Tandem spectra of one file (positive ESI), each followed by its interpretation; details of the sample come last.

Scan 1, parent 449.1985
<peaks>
91.0550 / 5 C7H7+
115.0839 / 5
117.0672 / 8
131.9184 / 5
181.0586 / 5
182.0938 / 17
210.0938 / 16
238.1214 / 100 C16H16NO+ (*CCC(C(N)=O)(c1ccccc1)c1ccccc1)
239.1242 / 16
260.8801 / 5
292.0624 / 5
317.0836 / 6 C20H14ClN2+
323.1153 / 6 C21H20ClO+
332.0593 / 5
337.9059 / 5
340.1678 / 5 C24H22NO+
408.1114 / 4
449.1935 / 11 precursor
</peaks>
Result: [M+H]+ of C27H29ClN2O2, probably NC(=O)C(CCN1CCC(O)(c2ccc(Cl)cc2)CC1)(c1ccccc1)c1ccccc1. Eluted at 358 s.
Chance of each structure for C27H29ClN2O2 [M+H]+: NC(=O)C(CCN1CCC(O)(c2ccc(Cl)cc2)CC1)(c1ccccc1)c1ccccc1, p=70%; none of these, p=30%

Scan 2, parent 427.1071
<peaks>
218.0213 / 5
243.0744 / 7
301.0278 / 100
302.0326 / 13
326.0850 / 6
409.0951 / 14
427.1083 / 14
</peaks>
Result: Formula candidates: C20H19N4O5S+, score 0.24. Precursor loses H2O to 409.0951. Eluted at 363 s.

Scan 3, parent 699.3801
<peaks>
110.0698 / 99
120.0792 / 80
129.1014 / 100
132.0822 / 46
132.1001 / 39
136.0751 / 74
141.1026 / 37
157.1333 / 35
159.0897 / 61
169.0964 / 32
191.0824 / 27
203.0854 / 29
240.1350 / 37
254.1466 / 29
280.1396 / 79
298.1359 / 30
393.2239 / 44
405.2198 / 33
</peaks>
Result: No annotation. Eluted at 368 s.

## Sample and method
Organism: Homo sapiens
Mass spectrometer: maXis
Preparation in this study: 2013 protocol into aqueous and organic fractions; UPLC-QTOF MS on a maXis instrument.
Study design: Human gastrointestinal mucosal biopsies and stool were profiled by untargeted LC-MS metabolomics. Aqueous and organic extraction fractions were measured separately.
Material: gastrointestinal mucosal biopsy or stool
Method: aqueous extract, maXis
Title: Human dataset
Tags: Human, Gastrointestinal tract
